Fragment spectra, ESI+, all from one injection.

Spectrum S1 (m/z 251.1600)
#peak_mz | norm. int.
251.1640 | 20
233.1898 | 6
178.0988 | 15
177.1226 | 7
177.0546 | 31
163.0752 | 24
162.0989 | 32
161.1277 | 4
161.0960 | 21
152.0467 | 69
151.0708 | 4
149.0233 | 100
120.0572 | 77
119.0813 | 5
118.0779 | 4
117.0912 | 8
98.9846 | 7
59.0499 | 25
Ion formula probably C10H23N2O5+. The call may need more than this one scan. Much of the strong signal is not assigned to this ion. RT 19.8 min.

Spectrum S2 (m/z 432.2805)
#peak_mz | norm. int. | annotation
415.2537 | 18 | C18H39O10+
371.2276 | 3 | 
221.1384 | 6 | C10H21O5+ from *CCOCCOCCOCCOCCO
210.9502 | 4 | 
208.9532 | 4 | 
177.1121 | 30 | C8H17O4+ from *CCOCCOCCOCCO
133.0860 | 100 | C6H13O3+ from *CCOCCOCCO
107.0706 | 3 | 
98.9846 | 16 | 
89.0602 | 87 | C4H9O2+ from *CCOCCO
87.0447 | 4 | C4H7O2+
[M+NH4]+ of C18H38O10, probably Nonaethylene glycol, OCCOCCOCCOCCOCCOCCOCCOCCOCCO. Likely class: Organooxygen compounds. RT 22.8 min.
Chance of each structure for C18H38O10 [M+NH4]+: Nonaethylene glycol, OCCOCCOCCOCCOCCOCCOCCOCCOCCO 87%; not listed 13%

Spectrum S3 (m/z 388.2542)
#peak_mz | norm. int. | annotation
371.2274 | 28 | C16H35O9+
327.2014 | 6 | C14H31O8+ from *OCCOCCOCCOCCOCCOCCOCCO
283.1754 | 4 | C12H27O7+ from *OCCOCCOCCOCCOCCOCCO
223.0640 | 3 | 
221.1384 | 5 | 
177.1122 | 38 | C8H17O4+ from *CCOCCOCCOCCO
147.0652 | 10 | C6H11O4+
133.0860 | 100 | C6H13O3+ from *CCOCCOCCO
129.0547 | 6 | C6H9O3+
89.0603 | 90 | C4H9O2+ from *CCOCCO
87.0447 | 4 | C4H7O2+
[M+NH4]+ of C16H34O9, probably Octaethylene glycol, OCCOCCOCCOCCOCCOCCOCCOCCO. Likely class: Organooxygen compounds. RT 21.7 min.
Chance of each structure for C16H34O9 [M+NH4]+: Octaethylene glycol, OCCOCCOCCOCCOCCOCCOCCOCCO 90%; not listed 10%

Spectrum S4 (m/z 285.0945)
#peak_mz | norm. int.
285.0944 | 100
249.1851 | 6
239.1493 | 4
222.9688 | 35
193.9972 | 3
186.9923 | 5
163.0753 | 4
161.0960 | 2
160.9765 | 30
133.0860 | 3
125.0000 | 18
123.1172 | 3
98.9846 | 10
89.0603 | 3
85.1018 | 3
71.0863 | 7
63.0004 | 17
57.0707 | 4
Small ions: 133.0860 C6H13O3+, 89.0603 C4H9O2+, 85.1018 C6H13+, 71.0863 C5H11+. No formula scored well. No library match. RT 21.2 min.

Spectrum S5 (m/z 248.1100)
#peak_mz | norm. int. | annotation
231.0862 | 28 | C10H15O6+
176.1195 | 12 | 
171.0651 | 100 | C8H11O4+
161.0960 | 59 | 
160.1247 | 7 | 
153.0546 | 16 | C8H9O3+
150.0675 | 8 | 
125.0599 | 4 | C7H9O2+
118.0779 | 9 | 
89.0602 | 4 | 
Ion formula probably C10H18NO6+. RT 19.4 min.

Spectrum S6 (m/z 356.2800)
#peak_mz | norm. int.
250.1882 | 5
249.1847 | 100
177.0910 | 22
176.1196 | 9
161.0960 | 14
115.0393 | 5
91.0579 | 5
Ion C20H38NO4+, likely [M+NH4]+ of C20H34O4; structure open. Much of the strong signal is not assigned to this ion. RT 21.0 min.

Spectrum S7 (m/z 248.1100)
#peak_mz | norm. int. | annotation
231.0863 | 28 | C10H15O6+
176.1196 | 10 | 
171.0652 | 100 | C8H11O4+
161.0961 | 49 | 
160.1246 | 5 | 
153.0546 | 17 | C8H9O3+
150.0676 | 7 | 
125.0599 | 4 | 
118.0780 | 8 | 
Ion formula probably C10H18NO6+. RT 19.9 min.

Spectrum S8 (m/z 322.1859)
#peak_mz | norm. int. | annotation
299.0613 | 6 | 
287.0785 | 4 | 
277.1279 | 4 | 
220.0734 | 5 | 
203.0913 | 42 | C9H15O5+
171.1379 | 6 | C10H19O2+
169.0970 | 4 | 
157.0495 | 100 | C7H9O4+
151.0965 | 5 | C6H15O4+
149.0233 | 33 | C8H5O3+
128.0707 | 4 | 
111.1171 | 4 | C8H15+
89.0601 | 3 | 
71.0862 | 4 | 
57.0707 | 4 | C4H9+
Ion C14H28NO7+, likely [M+NH4]+ of C14H24O7; structure open. RT 19.6 min.
Chance of each structure for C14H24O7 [M+NH4]+: CCCCOC(=O)CC(O)(CC(=O)OCC)C(=O)OCC 14%; triethyl 2-ethoxypropane-1,2,3-tricarboxylate, CCOC(=O)CC(CC(=O)OCC)(OCC)C(=O)OCC 7%; diethyl 2-(diethoxymethyl)-3-formylbutanedioate, CCOC(=O)C(C=O)C(C(=O)OCC)C(OCC)OCC 5%; not listed 74%

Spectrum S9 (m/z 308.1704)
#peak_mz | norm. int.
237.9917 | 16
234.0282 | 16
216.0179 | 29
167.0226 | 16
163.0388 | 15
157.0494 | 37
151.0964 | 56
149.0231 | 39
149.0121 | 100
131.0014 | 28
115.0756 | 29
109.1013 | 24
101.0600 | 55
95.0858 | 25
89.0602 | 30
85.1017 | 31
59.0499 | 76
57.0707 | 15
Small ions: 115.0756 C6H11O2+, 109.1013 C8H13+, 101.0600 C5H9O2+, 95.0858 C7H11+, 89.0602 C4H9O2+, 85.1017 C6H13+. No formula scored well. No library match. RT 21.2 min.

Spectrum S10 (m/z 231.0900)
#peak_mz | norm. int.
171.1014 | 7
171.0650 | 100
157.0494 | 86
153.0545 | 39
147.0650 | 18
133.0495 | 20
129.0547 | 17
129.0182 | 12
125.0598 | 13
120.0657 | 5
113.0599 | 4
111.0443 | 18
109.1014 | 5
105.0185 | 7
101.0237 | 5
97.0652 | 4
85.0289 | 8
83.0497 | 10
Small ions: 125.0598 C7H9O2+, 111.0443 C6H7O2+, 109.1014 C8H13+, 85.0289 C4H5O2+, 83.0497 C5H7O+. No formula scored well. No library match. RT 19.5 min.

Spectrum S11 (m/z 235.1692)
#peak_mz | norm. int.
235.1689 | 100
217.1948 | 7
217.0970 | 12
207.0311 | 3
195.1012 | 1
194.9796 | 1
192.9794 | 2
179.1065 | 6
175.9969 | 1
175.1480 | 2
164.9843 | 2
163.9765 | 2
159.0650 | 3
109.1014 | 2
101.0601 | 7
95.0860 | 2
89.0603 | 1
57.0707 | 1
Ion C15H23O2+, likely [M+H]+ of C15H22O2; structure open. RT 19.5 min.

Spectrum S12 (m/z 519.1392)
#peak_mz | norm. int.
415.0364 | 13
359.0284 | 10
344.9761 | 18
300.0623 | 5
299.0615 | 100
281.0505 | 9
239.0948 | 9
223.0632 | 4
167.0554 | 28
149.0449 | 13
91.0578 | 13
Reads as siloxane background ion. RT 22.7 min.

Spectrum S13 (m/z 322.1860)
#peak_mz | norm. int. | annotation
299.0610 | 6 | 
277.1280 | 3 | 
203.0913 | 46 | C9H15O5+
171.1377 | 4 | 
158.0527 | 3 | 
157.0495 | 100 | C7H9O4+
151.0964 | 4 | 
149.0234 | 24 | C8H5O3+
89.0602 | 4 | 
57.0707 | 3 | 
Ion C14H28NO7+, likely [M+NH4]+ of C14H24O7; structure open. RT 20.4 min.
Chance of each structure for C14H24O7 [M+NH4]+: CCCCOC(=O)CC(O)(CC(=O)OCC)C(=O)OCC 14%; triethyl 2-ethoxypropane-1,2,3-tricarboxylate, CCOC(=O)CC(CC(=O)OCC)(OCC)C(=O)OCC 7%; diethyl 2-(diethoxymethyl)-3-formylbutanedioate, CCOC(=O)C(C=O)C(C(=O)OCC)C(OCC)OCC 5%; not listed 74%

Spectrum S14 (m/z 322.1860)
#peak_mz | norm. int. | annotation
303.9221 | 3 | 
299.0620 | 5 | 
277.1284 | 3 | 
203.0913 | 46 | C9H15O5+
171.1380 | 6 | C10H19O2+
158.0527 | 6 | 
157.0496 | 100 | C7H9O4+
151.0966 | 3 | 
149.0233 | 30 | C8H5O3+
111.1172 | 6 | C8H15+
101.0602 | 3 | 
100.1126 | 4 | 
89.0603 | 5 | C4H9O2+
Ion C14H28NO7+, likely [M+NH4]+ of C14H24O7; structure open. Likely class: Carboxylic acids and derivatives. RT 21.4 min.
Chance of each structure for C14H24O7 [M+NH4]+: CCCCOC(=O)CC(O)(CC(=O)OCC)C(=O)OCC 14%; triethyl 2-ethoxypropane-1,2,3-tricarboxylate, CCOC(=O)CC(CC(=O)OCC)(OCC)C(=O)OCC 7%; diethyl 2-(diethoxymethyl)-3-formylbutanedioate, CCOC(=O)C(C=O)C(C(=O)OCC)C(OCC)OCC 5%; not listed 74%

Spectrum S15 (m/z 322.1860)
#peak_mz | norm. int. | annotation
305.1134 | 4 | 
299.0613 | 6 | 
203.0913 | 45 | C9H15O5+
171.1381 | 5 | C10H19O2+
158.0527 | 3 | 
157.0495 | 100 | C7H9O4+
151.0966 | 3 | 
149.0234 | 23 | C8H5O3+
111.1171 | 4 | 
89.0603 | 3 | 
Ion C14H28NO7+, likely [M+NH4]+ of C14H24O7; structure open. RT 23.0 min.
Chance of each structure for C14H24O7 [M+NH4]+: CCCCOC(=O)CC(O)(CC(=O)OCC)C(=O)OCC 14%; triethyl 2-ethoxypropane-1,2,3-tricarboxylate, CCOC(=O)CC(CC(=O)OCC)(OCC)C(=O)OCC 7%; diethyl 2-(diethoxymethyl)-3-formylbutanedioate, CCOC(=O)C(C=O)C(C(=O)OCC)C(OCC)OCC 5%; not listed 74%

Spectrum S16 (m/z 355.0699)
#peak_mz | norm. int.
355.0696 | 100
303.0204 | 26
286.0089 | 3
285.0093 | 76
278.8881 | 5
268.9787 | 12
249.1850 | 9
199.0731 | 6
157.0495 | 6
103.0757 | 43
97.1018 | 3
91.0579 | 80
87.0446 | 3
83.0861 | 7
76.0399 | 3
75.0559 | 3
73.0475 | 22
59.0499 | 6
Small ions: 103.0757 C5H11O2+, 83.0861 C6H11+, 59.0499 C3H7O+. No formula scored well. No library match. RT 21.0 min.

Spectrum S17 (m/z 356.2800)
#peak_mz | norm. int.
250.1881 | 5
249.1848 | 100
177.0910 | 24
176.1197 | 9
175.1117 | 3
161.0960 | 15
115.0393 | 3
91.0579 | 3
Ion C20H38NO4+, likely [M+NH4]+ of C20H34O4; structure open. Much of the strong signal is not assigned to this ion. RT 22.2 min.

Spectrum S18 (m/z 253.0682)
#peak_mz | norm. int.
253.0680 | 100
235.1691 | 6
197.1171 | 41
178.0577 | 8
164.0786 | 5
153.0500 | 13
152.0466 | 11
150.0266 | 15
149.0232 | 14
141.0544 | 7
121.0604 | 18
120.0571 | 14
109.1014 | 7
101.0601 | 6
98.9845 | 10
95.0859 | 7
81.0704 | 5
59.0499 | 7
The ion is C10H14NaO6+. This ion alone may not settle the call. RT 19.6 min.

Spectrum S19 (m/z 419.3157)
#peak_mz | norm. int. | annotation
167.0340 | 8 | C8H7O4+
149.0234 | 100 | C8H5O3+
127.1484 | 3 | 
85.1018 | 64 | C6H13+
71.0863 | 89 | C5H11+
57.0707 | 24 | C4H9+
Ion C26H43O4+, likely [M+H]+ of C26H42O4; structure open. Likely class: Benzene and substituted derivatives. RT 21.2 min.
Chance of each structure for C26H42O4 [M+H]+: Diisononyl phthalate, CC(C)CCCCCCOC(=O)c1ccccc1C(=O)OCCCCCCC(C)C 30%; Bis(3,5,5-trimethylhexyl) phthalate, CC(CCOC(=O)c1ccccc1C(=O)OCCC(C)CC(C)(C)C)CC(C)(C)C 5%; bis(2,4-dimethylheptyl) benzene-1,2-dicarboxylate, CCCC(C)CC(C)COC(=O)c1ccccc1C(=O)OCC(C)CC(C)CCC 3%; not listed 62%

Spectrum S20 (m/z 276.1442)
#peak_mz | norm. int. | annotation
203.0912 | 4 | 
158.0527 | 12 | 
157.0494 | 100 | C7H9O4+
149.0232 | 54 | C8H5O3+
133.0495 | 4 | C5H9O4+
129.0183 | 3 | 
57.0707 | 6 | C4H9+
Ion formula probably C12H22NO6+. RT 20.8 min.

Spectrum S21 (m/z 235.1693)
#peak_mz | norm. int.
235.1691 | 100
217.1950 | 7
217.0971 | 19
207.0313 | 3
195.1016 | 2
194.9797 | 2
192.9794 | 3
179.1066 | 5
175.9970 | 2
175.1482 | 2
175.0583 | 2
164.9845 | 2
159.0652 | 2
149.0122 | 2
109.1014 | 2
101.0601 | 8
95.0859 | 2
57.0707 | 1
Ion C15H23O2+, likely [M+H]+ of C15H22O2; structure open. RT 20.0 min.

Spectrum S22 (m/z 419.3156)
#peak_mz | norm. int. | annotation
221.0784 | 19 | 
167.0341 | 8 | C8H7O4+
149.0233 | 100 | C8H5O3+
85.1018 | 64 | C6H13+
71.0862 | 83 | C5H11+
57.0707 | 21 | C4H9+
Ion C26H43O4+, likely [M+H]+ of C26H42O4; structure open. Likely class: Benzene and substituted derivatives. RT 20.6 min.
Chance of each structure for C26H42O4 [M+H]+: Diisononyl phthalate, CC(C)CCCCCCOC(=O)c1ccccc1C(=O)OCCCCCCC(C)C 30%; Bis(3,5,5-trimethylhexyl) phthalate, CC(CCOC(=O)c1ccccc1C(=O)OCCC(C)CC(C)(C)C)CC(C)(C)C 5%; bis(2,4-dimethylheptyl) benzene-1,2-dicarboxylate, CCCC(C)CC(C)COC(=O)c1ccccc1C(=O)OCC(C)CC(C)CCC 3%; not listed 62%

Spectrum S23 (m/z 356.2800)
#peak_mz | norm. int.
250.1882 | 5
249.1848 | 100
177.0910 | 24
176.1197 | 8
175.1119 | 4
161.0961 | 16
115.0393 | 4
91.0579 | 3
Ion C20H38NO4+, likely [M+NH4]+ of C20H34O4; structure open. Much of the strong signal is not assigned to this ion. RT 21.5 min.

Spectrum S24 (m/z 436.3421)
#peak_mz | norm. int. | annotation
167.0338 | 31 | C8H7O4+
157.0835 | 4 | 
150.0266 | 4 | 
149.0233 | 100 | C8H5O3+
98.9846 | 8 | 
71.0862 | 20 | C5H11+
57.0707 | 8 | C4H9+
Ion C26H46NO4+, likely [M+NH4]+ of C26H42O4; structure open. Likely class: Benzene and substituted derivatives. RT 21.3 min.
Chance of each structure for C26H42O4 [M+NH4]+: Dinonyl phthalate, CCCCCCCCCOC(=O)c1ccccc1C(=O)OCCCCCCCCC 11%; Octyl decyl phthalate, CCCCCCCCCCOC(=O)c1ccccc1C(=O)OCCCCCCCC 5%; 1-O-heptyl 2-O-undecyl benzene-1,2-dicarboxylate, CCCCCCCCCCCOC(=O)c1ccccc1C(=O)OCCCCCCC 4%; bis(2-ethylheptyl) benzene-1,2-dicarboxylate, CCCCCC(CC)COC(=O)c1ccccc1C(=O)OCC(CC)CCCCC 3%; not listed 77%

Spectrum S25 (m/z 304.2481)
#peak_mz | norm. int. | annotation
199.1690 | 19 | C12H23O2+
113.0598 | 3 | 
111.1170 | 100 | C8H15+
69.0706 | 15 | C5H9+
Likely 2,2,4-Trimethyl-1,3-pentadienol diisobutyrate, CC(C)C(=O)OCC(C)(C)C(OC(=O)C(C)C)C(C)C or a close isomer (C16H30O4, [M+NH4]+). Likely class: Carboxylic acids and derivatives. RT 19.9 min.
Chance of each structure for C16H30O4 [M+NH4]+: 2,2,4-Trimethyl-1,3-pentadienol diisobutyrate, CC(C)C(=O)OCC(C)(C)C(OC(=O)C(C)C)C(C)C 44%; (3-butanoyloxy-2,2,4-trimethylpentyl) butanoate, CCCC(=O)OCC(C)(C)C(OC(=O)CCC)C(C)C 4%; not listed 52%

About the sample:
Organism or sample type: Aspergillus nidulans
Instrument: Q Exactive
Study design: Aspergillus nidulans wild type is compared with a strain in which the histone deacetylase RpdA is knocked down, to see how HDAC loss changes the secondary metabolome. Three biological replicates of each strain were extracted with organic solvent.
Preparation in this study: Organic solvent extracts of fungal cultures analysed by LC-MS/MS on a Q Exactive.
Extract: organic solvent extract
Genotype: wild type
Strain: FGSC A4
Dataset: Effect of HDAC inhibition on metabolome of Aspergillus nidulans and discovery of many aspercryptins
